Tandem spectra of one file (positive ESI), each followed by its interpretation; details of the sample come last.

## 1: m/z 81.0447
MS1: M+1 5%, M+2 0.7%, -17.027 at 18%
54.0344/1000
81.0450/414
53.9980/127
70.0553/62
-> Likely formula C4H4N2 ([M+H]+, ion C4H5N2+). Confidence 0.77. tR 23.9 min. Energy setting: 53.
Structure candidates for C4H4N2 [M+H]+, most likely first: Pyrimidine, c1cncnc1 37% | Pyrazine, c1cnccn1 26% | Pyridazine, c1ccnnc1 9% | not listed 28%
Peaks: 54.0344 C3H4N+ loss of HCN | 81.0450 C4H5N2+ (precursor)

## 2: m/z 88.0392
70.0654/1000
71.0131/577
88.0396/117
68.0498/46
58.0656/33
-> Composition C3H6NO2+; not identified further. The spectrum may be mixed. tR 23.6 min. Energy setting: 53.

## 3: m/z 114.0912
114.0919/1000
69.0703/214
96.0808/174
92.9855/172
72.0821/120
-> Likely formula C6H11NO ([M+H]+, ion C6H12NO+). Confidence 0.77. The spectrum may be mixed. tR 23.8 min. Energy setting: 53.
Structure candidates, most likely first: Caprolactam, OC1=NCCCCC1 as [M+H]+ 27% | Aminocaproic acid, NCCCCCC(=O)O as [M+H-H2O]+ 6% | 3-methylpyrrolidine-3-carbaldehyde, CC1(C=O)CCNC1 as [M+H]+ 5% | not listed 62%
Peaks: 69.0703 C5H9+ loss of CH3NO | 96.0808 C6H10N+ loss of H2O | 114.0919 C6H12NO+ (precursor)

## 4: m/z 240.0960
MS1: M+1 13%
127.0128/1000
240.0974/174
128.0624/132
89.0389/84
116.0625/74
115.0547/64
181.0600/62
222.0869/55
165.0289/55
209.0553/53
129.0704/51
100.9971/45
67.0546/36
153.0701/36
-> Composition C13H17ClNO+; not identified further. What was isolated is the M+2 isotope of that ion. tR 23.8 min. Energy setting: 53.

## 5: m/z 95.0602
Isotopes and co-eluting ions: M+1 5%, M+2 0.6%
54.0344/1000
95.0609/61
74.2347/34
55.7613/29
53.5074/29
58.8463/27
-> Composition C5H7N2+; not identified further. A better scan would help confirm this. Confidence 0.98. tR 23.7 min. Energy setting: 53.
Peaks: 54.0344 C3H4N+ loss of C2H3N | 95.0609 C5H7N2+ (precursor)

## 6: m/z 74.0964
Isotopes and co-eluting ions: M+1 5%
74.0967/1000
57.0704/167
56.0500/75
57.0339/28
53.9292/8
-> Composition C4H12N+; not identified further. Confidence 1.00. tR 23.8 min. Energy setting: 53.
Peaks: 57.0704 C4H9+ loss of NH3 | 74.0967 C4H12N+ (precursor)

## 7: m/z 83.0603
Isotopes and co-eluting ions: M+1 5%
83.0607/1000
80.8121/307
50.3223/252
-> Composition C4H7N2+; not identified further. A better scan would help confirm this. tR 23.8 min. Energy setting: 53.

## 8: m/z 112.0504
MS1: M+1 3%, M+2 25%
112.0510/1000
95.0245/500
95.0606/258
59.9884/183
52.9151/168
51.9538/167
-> Likely formula C4H5N3O ([M+H]+, ion C4H6N3O+). tR 23.6 min. Energy setting: 53.

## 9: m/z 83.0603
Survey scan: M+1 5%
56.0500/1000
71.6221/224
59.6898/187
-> Likely formula C4H6N2 ([M+H]+, ion C4H7N2+). A better scan would help confirm this. Confidence 0.71. tR 23.6 min. Energy setting: 53.
Structure candidates for C4H6N2 [M+H]+, most likely first: Fomepizole, Cc1cn[nH]c1 37% | 1-Methylimidazole, Cn1ccnc1 11% | 4-methylimidazole, Cc1cnc[nH]1 5% | not listed 47%
Peaks: 56.0500 C3H6N+ loss of HCN

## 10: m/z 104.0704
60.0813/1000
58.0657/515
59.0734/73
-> Likely formula C4H9NO2 ([M+H]+, ion C4H10NO2+). Confidence 0.74. The spectrum may be mixed. tR 23.7 min. Energy setting: 53.
Peaks: 58.0657 C3H8N+ loss of CH2O2 | 60.0813 C3H10N+ loss of CO2

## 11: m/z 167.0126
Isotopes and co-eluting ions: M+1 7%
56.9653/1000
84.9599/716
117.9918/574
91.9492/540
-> Likely inorganic or metal-containing ion. Confidence 0.65. tR 23.7 min. Energy setting: 53.

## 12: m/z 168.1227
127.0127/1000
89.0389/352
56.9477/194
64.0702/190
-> Best ion formula, uncertain: C6H18NO4+. This ion alone may not settle the call. Some main peaks are unassigned, so the spectrum may be mixed. The spectrum may be mixed. tR 23.6 min. Energy setting: 53.

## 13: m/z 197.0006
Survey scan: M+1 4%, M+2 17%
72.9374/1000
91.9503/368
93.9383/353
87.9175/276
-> Likely inorganic or metal-containing ion. Confidence 0.65. tR 23.7 min. Energy setting: 53.

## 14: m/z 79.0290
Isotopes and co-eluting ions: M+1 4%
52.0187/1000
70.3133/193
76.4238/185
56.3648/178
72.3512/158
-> Likely formula C4H2N2 ([M+H]+, ion C4H3N2+). A better scan would help confirm this. Confidence 0.80. tR 23.8 min. Energy setting: 53.
Peaks: 52.0187 C3H2N+ loss of HCN

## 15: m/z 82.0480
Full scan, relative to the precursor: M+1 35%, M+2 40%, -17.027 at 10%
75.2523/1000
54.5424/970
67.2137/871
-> Composition C4H5N2+; not identified further. What was isolated is the M+1 isotope of that ion. tR 23.6 min. Energy setting: 53.

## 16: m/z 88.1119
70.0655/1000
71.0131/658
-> Composition C5H14N+; not identified further. The spectrum may be mixed. tR 23.6 min. Energy setting: 53.

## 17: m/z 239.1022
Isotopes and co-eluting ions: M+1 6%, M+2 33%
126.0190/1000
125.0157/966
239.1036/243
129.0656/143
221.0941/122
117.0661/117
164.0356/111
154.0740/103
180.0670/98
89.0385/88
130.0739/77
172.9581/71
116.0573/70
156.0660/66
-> Composition C13H17ClNO+; not identified further. What was isolated is the M+1 isotope of that ion. tR 23.7 min. Energy setting: 53.

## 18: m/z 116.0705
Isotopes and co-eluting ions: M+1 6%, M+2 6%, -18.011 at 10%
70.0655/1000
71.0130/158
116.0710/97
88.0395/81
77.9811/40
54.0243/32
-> [M+H]+ of C5H9NO2; best candidate, uncertain: Proline, O=C(O)C1CCCN1. Class: Carboxylic acids and derivatives. Confidence 0.59. tR 23.8 min. Energy setting: 53.
Structure candidates for C5H9NO2 [M+H]+, most likely first: Proline, O=C(O)C1CCCN1 59% | not listed 41%
Peaks: 70.0655 C4H8N+ loss of CH2O2 | 71.0130 C3H3O2+ loss of C2H7N | 88.0395 C3H6NO2+ loss of C2H4 | 116.0710 C5H10NO2+ (precursor)

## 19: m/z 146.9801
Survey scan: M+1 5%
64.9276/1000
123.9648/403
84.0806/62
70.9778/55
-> Likely inorganic or metal-containing ion. Confidence 0.80. tR 23.8 min. Energy setting: 53.

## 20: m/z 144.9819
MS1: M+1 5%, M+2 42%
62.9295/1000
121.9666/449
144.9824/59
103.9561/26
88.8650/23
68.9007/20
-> Likely inorganic or metal-containing ion. Confidence 0.80. tR 23.7 min. Energy setting: 53.

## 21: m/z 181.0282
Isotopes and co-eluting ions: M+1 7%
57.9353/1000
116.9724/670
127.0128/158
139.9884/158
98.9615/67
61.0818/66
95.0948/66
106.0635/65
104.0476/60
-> Likely inorganic or metal-containing ion. Confidence 0.80. tR 23.6 min. Energy setting: 53.

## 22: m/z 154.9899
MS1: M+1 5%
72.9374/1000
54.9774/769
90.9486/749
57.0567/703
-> Likely inorganic or metal-containing ion. Confidence 0.65. tR 23.9 min. Energy setting: 53.

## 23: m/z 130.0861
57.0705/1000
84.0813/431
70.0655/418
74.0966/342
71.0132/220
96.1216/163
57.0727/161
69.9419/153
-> Likely formula C6H11NO2 ([M+H]+, ion C6H12NO2+). Confidence 0.90. The spectrum may be mixed. tR 23.7 min. Energy setting: 53.
Structure candidates for C6H11NO2 [M+H]+, most likely first: 2-iminohexanoic acid, CCCCC(=N)C(=O)O 4% | 2-imino-3-methylpentanoic acid, CCC(C)C(=N)C(=O)O 4% | Pipecolic acid, O=C(O)C1CCCCN1 3% | not listed 89%
Peaks: 57.0705 C4H9+ loss of C2H3NO2 | 70.0655 C4H8N+ loss of C2H4O2 | 71.0132 C3H3O2+ loss of C3H9N | 74.0966 C4H12N+ loss of C2O2 | 84.0813 C5H10N+ loss of CH2O2

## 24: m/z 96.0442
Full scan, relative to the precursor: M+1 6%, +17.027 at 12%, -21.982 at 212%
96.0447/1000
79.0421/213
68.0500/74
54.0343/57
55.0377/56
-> Likely formula C5H5NO ([M+H]+, ion C5H6NO+). Confidence 0.88. tR 23.8 min. Energy setting: 53.
Structure candidates for C5H5NO [M+H]+, most likely first: Pyridine-N-oxide, [O-][n+]1ccccc1 33% | N-cyclopenta-2,4-dien-1-ylidenehydroxylamine, ON=C1C=CC=C1 10% | not listed 57%
Peaks: 54.0343 C3H4N+ loss of C2H2O | 68.0500 C4H6N+ loss of CO | 79.0421 C5H5N+• | 96.0447 C5H6NO+ (precursor)

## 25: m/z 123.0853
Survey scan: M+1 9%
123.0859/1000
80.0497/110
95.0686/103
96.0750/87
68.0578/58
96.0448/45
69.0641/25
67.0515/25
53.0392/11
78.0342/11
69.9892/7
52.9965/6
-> Precursor loses HCN to 96.0750. tR 23.7 min. Energy setting: 53.

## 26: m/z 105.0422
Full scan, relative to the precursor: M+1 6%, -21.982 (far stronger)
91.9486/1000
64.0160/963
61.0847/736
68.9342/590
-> Best ion formula, uncertain: C4H6N2Na+. tR 23.7 min. Energy setting: 53.

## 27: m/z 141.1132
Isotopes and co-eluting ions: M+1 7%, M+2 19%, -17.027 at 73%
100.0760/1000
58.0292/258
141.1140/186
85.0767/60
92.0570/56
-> Best ion formula, uncertain: C6H13N4+. A better scan would help confirm this. Some main peaks are unassigned, so the spectrum may be mixed. tR 23.8 min. Energy setting: 53.

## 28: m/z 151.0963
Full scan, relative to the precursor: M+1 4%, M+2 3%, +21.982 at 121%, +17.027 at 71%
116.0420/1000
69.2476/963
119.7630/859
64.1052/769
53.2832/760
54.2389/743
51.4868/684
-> Best ion formula, uncertain: C6H15O4+. A better scan would help confirm this. Some main peaks are unassigned, so the spectrum may be mixed. tR 23.8 min. Energy setting: 53.

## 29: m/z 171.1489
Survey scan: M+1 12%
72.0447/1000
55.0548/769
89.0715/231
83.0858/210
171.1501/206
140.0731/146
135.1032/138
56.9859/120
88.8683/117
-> [M+H]+ of C9H18N2O; best candidate, uncertain: 3-Cyclohexyl-1,1-dimethylurea, CN(C)C(=O)NC1CCCCC1. Confidence 0.51. tR 23.6 min. Energy setting: 53.
Structure candidates for C9H18N2O [M+H]+, most likely first: 3-Cyclohexyl-1,1-dimethylurea, CN(C)C(=O)NC1CCCCC1 51% | not listed 49%
Peaks: 55.0548 C4H7+ | 72.0447 C3H6NO+ loss of C6H13N | 83.0858 C6H11+ loss of C3H8N2O | 89.0715 C3H9N2O+ loss of C6H10 | 171.1501 C9H19N2O+ (precursor)

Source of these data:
Organism: Rattus norvegicus
Acquired on: Thermo Q Exactive Orbitrap
Material: serum
Treatment: vehicle (saline)
Time: 3 weeks treatment
Health: control (group housed)
Run details: chromatography: HILIC; SeQuant ZIC-HILIC (150 x 2.1mm,5um); group: Control
Project: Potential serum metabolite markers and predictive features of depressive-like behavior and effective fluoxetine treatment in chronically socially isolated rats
